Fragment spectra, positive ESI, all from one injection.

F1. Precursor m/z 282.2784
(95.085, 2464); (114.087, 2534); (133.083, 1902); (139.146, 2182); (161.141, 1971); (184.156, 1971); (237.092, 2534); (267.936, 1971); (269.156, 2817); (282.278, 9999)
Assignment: Tentative composition C18H36NO+. Some main peaks are unassigned, so the spectrum may be mixed. Eluted at 443 s.

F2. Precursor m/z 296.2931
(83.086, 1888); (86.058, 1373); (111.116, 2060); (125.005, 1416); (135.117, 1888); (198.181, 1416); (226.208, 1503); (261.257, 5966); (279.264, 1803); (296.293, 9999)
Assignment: Ion formula C19H38NO+; adduct and structure open. This scan alone may not settle the call. Eluted at 449 s.

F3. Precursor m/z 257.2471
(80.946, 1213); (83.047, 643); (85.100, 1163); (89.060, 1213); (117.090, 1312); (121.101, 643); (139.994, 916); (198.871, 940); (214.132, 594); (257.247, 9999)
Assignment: Likely formula C16H32O2 ([M+H]+, ion C16H33O2+). Eluted at 460 s.

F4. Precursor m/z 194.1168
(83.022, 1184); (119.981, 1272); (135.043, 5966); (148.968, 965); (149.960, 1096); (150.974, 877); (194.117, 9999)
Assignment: Tentative composition C11H16NO2+. Eluted at 460 s.
Fragment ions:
  194.117: C11H16NO2+ precursor
  135.043: C8H7O2+ (loss of C3H9N)

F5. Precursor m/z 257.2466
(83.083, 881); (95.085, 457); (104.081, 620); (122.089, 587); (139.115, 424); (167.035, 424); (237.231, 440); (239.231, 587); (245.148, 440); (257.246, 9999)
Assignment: Likely formula C16H32O2 ([M+H]+, ion C16H33O2+). Eluted at 462 s.

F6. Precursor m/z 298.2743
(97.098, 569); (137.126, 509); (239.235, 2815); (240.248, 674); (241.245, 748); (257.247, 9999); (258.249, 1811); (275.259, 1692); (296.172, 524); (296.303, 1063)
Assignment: Ion formula C18H36NO2+; adduct and structure open. This scan alone may not settle the call. Eluted at 462 s.
Fragment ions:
  257.247: C16H33O2+ (loss of C2H3N)
  239.235: C16H31O+ (loss of C2H5NO)

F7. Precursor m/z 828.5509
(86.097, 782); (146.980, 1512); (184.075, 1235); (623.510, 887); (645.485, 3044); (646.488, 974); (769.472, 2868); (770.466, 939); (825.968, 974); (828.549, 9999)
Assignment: Likely formula C46H80NO8P ([M+Na]+, ion C46H80NNaO8P+). Eluted at 463 s.
Fragment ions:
  828.549: C46H80NNaO8P+ precursor
  770.466: C42H70NNaO8P+ (loss of C4H10)
  769.472: C43H71NaO8P+ (loss of C3H9N)
  184.075: C12H10NO+
  86.097: C5H12N+

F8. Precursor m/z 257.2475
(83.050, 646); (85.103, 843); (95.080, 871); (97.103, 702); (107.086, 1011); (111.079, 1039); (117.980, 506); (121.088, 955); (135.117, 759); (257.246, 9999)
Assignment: Likely formula C16H32O2 ([M+H]+, ion C16H33O2+). Eluted at 464 s.

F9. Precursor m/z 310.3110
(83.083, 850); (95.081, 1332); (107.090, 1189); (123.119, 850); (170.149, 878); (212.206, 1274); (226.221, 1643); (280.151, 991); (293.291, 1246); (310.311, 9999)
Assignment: Tentative composition C20H40NO+. This scan alone may not settle the call. Eluted at 485 s.

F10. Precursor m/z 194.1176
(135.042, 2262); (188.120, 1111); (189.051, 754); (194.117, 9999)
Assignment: Tentative composition C11H16NO2+. This scan alone may not settle the call. Eluted at 492 s.

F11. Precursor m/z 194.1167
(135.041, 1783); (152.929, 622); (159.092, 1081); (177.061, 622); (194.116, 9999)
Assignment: Ion formula C11H16NO2+; adduct and structure open. This scan alone may not settle the call. Eluted at 493 s.

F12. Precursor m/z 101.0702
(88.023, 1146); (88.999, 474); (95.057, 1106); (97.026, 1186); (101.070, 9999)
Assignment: Tentative composition C4H9N2O+. Eluted at 494 s.

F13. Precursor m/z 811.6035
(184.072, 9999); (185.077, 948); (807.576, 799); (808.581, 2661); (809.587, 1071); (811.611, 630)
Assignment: Likely the lipid PC 38:4 (C46H84NO8P, [M+H]+). The selected precursor is its M+1 isotope peak. Eluted at 507 s.

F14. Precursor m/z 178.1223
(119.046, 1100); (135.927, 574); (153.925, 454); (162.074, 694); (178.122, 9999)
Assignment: Tentative composition C11H16NO+. Eluted at 512 s.

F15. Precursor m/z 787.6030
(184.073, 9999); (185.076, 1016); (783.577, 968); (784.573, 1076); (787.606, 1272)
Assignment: Ion formula C44H85NO8P+; adduct and structure open. Likely class: Glycerophospholipids. The selected precursor is its M+1 isotope peak. Eluted at 514 s.

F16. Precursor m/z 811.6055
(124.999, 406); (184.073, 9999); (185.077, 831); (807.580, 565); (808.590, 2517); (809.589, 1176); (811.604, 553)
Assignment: Likely the lipid PC 38:4 (C46H84NO8P, [M+H]+). The selected precursor is its M+1 isotope peak. Eluted at 518 s.

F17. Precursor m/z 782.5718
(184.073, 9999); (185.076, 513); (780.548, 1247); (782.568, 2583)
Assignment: Tentative composition C44H81NO8P+. Likely class: Glycerophospholipids. Eluted at 523 s.

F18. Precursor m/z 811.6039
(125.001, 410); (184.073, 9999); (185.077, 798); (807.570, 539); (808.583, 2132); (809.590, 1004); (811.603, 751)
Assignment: Likely the lipid PC 38:4 (C46H84NO8P, [M+H]+). The selected precursor is its M+1 isotope peak. Eluted at 524 s.

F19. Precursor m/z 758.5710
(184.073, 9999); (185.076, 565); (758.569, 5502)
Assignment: Tentatively the lipid PC 34:2 (C42H80NO8P, [M+H]+). Eluted at 526 s.
Fragment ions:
  758.569: C42H81NO8P+ precursor
  184.073: C5H15NO4P+

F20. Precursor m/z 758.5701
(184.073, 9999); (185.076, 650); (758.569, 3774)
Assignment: Tentatively the lipid PC 34:2 (C42H80NO8P, [M+H]+). Eluted at 532 s.
Fragment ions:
  758.569: C42H81NO8P+ precursor
  184.073: C5H15NO4P+

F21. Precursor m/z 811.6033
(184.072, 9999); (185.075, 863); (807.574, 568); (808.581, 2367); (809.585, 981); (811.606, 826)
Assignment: Likely the lipid PC 38:4 (C46H84NO8P, [M+H]+). The selected precursor is its M+1 isotope peak. Eluted at 534 s.

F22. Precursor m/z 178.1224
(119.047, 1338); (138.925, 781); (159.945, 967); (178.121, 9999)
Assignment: Ion formula C11H16NO+; adduct and structure open. This scan alone may not settle the call. Eluted at 544 s.

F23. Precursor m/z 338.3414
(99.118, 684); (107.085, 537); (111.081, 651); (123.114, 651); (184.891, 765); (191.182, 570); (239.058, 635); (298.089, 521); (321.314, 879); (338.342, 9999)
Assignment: Likely formula C22H43NO ([M+H]+, ion C22H44NO+). Eluted at 559 s.

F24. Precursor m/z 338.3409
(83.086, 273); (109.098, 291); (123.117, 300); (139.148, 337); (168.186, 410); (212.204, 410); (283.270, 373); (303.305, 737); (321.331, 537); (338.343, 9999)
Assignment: Tentatively the lipid FA 22:1 amide (C22H43NO, [M+H]+). Eluted at 561 s.

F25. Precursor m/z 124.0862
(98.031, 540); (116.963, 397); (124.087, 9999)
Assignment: Tentative composition C6H10N3+. This scan alone may not settle the call. Eluted at 565 s.

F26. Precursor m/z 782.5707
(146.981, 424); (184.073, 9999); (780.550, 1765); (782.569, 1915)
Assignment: Tentative composition C44H81NO8P+. Eluted at 588 s.
Fragment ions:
  782.569: C44H81NO8P+ precursor
  184.073: C5H15NO4P+

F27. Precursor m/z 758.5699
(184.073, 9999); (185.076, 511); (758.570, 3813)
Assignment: Tentatively the lipid PC 34:2 (C42H80NO8P, [M+H]+). Eluted at 588 s.
Fragment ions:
  758.570: C42H81NO8P+ precursor
  184.073: C5H15NO4P+

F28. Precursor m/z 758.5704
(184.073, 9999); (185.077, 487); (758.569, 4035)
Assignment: Tentatively the lipid PC 34:2 (C42H80NO8P, [M+H]+). Eluted at 598 s.
Fragment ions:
  758.569: C42H81NO8P+ precursor
  184.073: C5H15NO4P+

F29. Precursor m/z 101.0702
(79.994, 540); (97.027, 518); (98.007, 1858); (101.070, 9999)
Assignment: Tentative composition C4H9N2O+. This scan alone may not settle the call. Eluted at 602 s.

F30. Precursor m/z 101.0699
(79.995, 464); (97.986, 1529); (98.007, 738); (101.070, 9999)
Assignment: Tentative composition C4H9N2O+. This scan alone may not settle the call. Eluted at 604 s.

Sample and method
Species: Mus musculus
Acquired on: maXis
Preparation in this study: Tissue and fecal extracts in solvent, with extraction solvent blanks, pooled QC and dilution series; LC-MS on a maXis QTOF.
Data set: CalTech murine model autism study
Accession: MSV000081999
